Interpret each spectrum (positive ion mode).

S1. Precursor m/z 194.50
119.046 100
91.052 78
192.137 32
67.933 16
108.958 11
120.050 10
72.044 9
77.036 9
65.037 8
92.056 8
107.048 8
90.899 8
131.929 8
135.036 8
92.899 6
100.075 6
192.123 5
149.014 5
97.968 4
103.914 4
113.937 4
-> No formula scored well. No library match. Retention time: 652 s.

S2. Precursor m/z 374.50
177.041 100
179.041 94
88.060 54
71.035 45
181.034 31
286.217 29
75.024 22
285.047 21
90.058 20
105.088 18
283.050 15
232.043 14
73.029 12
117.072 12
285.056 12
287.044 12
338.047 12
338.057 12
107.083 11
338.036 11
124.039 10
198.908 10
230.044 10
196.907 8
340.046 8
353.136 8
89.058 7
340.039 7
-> Small ions: 73.029 C3H5O2+. No formula scored well. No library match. Retention time: 652 s.

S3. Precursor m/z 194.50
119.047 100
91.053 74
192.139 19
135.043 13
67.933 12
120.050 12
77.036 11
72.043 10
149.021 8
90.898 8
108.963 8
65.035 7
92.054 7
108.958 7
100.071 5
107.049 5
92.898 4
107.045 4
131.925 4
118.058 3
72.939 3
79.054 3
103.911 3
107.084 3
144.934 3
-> No formula scored well. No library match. Retention time: 652 s.

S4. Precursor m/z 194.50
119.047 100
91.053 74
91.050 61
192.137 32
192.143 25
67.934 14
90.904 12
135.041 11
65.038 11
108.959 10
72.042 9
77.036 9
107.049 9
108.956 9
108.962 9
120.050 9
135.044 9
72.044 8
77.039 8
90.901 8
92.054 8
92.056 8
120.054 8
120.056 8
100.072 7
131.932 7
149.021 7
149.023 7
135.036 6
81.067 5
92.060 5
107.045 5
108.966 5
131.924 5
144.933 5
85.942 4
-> No formula scored well. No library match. Retention time: 653 s.

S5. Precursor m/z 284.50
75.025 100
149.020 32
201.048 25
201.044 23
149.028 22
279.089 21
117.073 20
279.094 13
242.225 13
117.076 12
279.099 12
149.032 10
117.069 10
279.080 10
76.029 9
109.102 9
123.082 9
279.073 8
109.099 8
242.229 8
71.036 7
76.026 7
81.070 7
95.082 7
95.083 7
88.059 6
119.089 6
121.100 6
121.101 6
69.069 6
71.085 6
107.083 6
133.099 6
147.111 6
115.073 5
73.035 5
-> Small ions: 81.070 C6H9+. No formula scored well. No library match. Retention time: 653 s.

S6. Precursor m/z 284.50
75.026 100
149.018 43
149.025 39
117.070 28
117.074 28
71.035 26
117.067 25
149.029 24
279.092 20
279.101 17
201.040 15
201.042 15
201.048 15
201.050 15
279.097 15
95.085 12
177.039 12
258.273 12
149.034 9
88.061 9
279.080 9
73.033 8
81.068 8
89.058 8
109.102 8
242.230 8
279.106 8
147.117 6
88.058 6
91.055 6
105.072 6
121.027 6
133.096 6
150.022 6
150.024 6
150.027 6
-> No formula scored well. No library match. Retention time: 655 s.

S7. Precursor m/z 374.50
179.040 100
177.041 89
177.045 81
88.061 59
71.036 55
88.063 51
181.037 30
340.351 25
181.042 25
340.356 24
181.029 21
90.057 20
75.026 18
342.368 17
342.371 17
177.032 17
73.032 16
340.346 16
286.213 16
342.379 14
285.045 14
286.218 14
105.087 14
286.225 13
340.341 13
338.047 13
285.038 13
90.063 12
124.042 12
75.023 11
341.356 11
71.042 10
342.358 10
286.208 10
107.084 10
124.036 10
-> No formula scored well. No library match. Retention time: 655 s.

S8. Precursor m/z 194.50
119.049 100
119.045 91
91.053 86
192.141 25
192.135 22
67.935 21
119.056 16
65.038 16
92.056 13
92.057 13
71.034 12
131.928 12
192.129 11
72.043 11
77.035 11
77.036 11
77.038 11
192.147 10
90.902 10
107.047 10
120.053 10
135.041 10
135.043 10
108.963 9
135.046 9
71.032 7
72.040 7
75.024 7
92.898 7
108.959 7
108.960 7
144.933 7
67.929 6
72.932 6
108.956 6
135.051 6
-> No formula scored well. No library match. Retention time: 656 s.

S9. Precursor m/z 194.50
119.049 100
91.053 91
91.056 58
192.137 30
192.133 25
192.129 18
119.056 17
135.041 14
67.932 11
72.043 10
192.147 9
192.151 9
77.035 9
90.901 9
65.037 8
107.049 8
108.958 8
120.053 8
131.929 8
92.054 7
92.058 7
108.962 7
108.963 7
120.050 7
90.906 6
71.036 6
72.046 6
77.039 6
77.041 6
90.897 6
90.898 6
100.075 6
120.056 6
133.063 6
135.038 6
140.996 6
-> No formula scored well. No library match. Retention time: 657 s.

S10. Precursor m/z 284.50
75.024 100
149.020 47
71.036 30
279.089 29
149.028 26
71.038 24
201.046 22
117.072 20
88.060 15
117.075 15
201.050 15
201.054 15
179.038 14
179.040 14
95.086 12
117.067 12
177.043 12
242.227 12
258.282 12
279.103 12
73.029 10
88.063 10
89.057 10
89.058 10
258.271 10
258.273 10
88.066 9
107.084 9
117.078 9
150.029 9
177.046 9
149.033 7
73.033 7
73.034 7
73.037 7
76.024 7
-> Small ions: 73.029 C3H5O2+. No formula scored well. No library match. Retention time: 657 s.

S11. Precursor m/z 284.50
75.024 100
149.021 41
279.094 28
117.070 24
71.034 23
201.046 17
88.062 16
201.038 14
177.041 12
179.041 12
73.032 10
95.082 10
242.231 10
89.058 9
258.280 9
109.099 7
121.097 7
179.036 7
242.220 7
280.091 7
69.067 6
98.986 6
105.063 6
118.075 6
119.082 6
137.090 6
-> No formula scored well. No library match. Retention time: 658 s.

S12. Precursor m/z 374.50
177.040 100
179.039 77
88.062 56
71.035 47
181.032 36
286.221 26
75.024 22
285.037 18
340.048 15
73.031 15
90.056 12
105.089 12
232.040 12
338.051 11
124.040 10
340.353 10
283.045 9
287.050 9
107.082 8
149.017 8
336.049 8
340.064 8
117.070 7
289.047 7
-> Small ions: 124.040 C6H6NO2+, 117.070 C9H9+, 107.082 C3H11N2O2+. No formula scored well. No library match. Retention time: 659 s.

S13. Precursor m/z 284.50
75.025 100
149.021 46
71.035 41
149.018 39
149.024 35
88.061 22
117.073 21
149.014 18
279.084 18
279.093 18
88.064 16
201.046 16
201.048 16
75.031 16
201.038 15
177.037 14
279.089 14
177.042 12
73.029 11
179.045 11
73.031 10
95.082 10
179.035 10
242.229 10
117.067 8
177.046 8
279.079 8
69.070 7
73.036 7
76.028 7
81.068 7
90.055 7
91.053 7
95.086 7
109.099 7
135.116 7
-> Small ions: 73.029 C3H5O2+, 69.070 C5H9+. No formula scored well. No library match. Retention time: 660 s.

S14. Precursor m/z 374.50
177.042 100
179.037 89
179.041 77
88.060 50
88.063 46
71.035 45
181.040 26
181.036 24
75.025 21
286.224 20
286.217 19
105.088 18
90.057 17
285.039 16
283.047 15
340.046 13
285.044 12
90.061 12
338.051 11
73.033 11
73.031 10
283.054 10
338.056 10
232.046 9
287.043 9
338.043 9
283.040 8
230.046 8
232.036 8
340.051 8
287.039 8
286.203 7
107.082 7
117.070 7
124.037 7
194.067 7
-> Small ions: 117.070 C9H9+. No formula scored well. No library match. Retention time: 660 s.

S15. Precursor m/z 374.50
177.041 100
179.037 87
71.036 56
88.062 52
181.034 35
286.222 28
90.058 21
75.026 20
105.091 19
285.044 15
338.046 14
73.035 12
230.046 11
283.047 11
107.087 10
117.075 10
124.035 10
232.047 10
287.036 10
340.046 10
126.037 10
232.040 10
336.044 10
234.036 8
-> Small ions: 105.091 C5H13O2+. No formula scored well. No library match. Retention time: 661 s.

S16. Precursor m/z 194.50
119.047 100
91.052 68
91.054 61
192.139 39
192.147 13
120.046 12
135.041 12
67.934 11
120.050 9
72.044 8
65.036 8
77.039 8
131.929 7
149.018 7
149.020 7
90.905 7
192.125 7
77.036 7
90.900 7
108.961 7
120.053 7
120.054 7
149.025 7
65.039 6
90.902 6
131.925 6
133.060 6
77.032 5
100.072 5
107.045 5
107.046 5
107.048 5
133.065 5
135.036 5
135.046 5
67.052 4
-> No formula scored well. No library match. Retention time: 662 s.

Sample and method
Source given for the study: Water
Preparation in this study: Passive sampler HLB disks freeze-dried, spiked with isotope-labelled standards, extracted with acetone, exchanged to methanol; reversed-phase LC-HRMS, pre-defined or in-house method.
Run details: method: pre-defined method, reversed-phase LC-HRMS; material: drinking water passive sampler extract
